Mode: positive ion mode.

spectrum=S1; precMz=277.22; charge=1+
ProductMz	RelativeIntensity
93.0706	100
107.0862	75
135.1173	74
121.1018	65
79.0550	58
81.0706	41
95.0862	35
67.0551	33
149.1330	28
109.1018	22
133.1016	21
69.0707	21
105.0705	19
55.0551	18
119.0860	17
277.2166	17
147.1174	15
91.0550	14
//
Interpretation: By mass alone: 69.0707 C5H9+, 67.0551 C5H7+. tR 5.5 min.

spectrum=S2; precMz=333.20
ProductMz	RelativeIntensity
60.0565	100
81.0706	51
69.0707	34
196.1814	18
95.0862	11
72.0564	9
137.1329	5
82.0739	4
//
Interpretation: By mass alone: 95.0862 C7H11+, 81.0706 C6H9+, 69.0707 C5H9+. tR 5.5 min.

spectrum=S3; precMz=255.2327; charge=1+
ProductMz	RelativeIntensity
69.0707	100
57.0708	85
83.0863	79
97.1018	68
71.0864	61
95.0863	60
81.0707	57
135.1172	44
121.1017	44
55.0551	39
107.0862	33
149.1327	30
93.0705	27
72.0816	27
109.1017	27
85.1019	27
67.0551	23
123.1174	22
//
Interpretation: By mass alone: 109.1017 C8H13+, 97.1018 C7H13+, 95.0863 C7H11+, 85.1019 C6H13+, 83.0863 C6H11+, 81.0707 C6H9+, 71.0864 C5H11+, 69.0707 C5H9+, 67.0551 C5H7+. tR 5.5 min.

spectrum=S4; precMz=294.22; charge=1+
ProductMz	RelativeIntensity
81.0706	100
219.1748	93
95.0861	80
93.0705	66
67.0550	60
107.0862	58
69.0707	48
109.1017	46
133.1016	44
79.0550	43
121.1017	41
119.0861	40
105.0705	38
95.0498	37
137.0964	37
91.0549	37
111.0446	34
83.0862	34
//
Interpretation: By mass alone: 119.0861 C9H11+, 111.0446 C6H7O2+, 109.1017 C8H13+, 107.0862 C8H11+, 105.0705 C8H9+, 95.0861 C7H11+, 95.0498 C6H7O+, 93.0705 C7H9+, 91.0549 C7H7+, 83.0862 C6H11+, 81.0706 C6H9+, 79.0550 C6H7+, 69.0707 C5H9+, 67.0550 C5H7+. Often a marker: 91.0549 (benzyl or tropylium); isomers are possible. tR 5.5 min.

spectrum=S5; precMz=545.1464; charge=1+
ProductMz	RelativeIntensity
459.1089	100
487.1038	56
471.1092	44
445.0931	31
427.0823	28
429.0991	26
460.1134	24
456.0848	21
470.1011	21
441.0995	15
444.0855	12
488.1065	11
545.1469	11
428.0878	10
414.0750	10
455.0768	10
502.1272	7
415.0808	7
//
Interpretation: No confident match or formula. tR 5.5 min.

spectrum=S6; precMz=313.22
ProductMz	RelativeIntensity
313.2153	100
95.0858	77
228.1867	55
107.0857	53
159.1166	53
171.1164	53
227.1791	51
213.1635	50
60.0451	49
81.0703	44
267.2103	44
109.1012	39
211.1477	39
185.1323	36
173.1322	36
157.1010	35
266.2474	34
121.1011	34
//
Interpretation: By mass alone: 109.1012 C8H13+, 107.0857 C8H11+, 95.0858 C7H11+, 81.0703 C6H9+, 60.0451 C2H6NO+. tR 5.5 min.

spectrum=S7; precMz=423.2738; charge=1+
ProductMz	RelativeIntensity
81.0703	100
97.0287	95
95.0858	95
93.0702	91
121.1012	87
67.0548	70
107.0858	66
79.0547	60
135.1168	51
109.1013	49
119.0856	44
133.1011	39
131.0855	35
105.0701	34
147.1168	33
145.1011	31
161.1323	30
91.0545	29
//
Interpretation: By mass alone: 161.1323 C12H17+, 145.1011 C11H13+, 131.0855 C10H11+, 119.0856 C9H11+, 109.1013 C8H13+, 107.0858 C8H11+, 105.0701 C8H9+, 97.0287 C5H5O2+, 95.0858 C7H11+, 93.0702 C7H9+, 91.0545 C7H7+, 81.0703 C6H9+, 79.0547 C6H7+, 67.0548 C5H7+. Often a marker: 91.0545 (benzyl or tropylium); isomers are possible. tR 5.5 min.

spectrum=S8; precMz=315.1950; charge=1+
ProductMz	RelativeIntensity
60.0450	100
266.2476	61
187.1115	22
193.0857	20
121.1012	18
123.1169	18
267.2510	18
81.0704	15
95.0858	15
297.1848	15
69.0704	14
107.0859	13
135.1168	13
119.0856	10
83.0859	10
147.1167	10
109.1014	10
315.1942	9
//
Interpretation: By mass alone: 119.0856 C9H11+, 109.1014 C8H13+, 107.0859 C8H11+, 95.0858 C7H11+, 83.0859 C6H11+, 81.0704 C6H9+, 69.0704 C5H9+, 60.0450 C2H6NO+. tR 5.5 min.

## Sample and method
Species: Euphorbiaceae
Acquired on: Q-Exactive Plus
Preparation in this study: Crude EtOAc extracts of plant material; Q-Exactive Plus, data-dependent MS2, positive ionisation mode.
Setting: New Caledonia
Material: plant crude extract
Extract: ethyl acetate
Method: Q-Exactive Plus, ddMS2, positive mode
Project: New Caledonian Euphorbiaceae part1
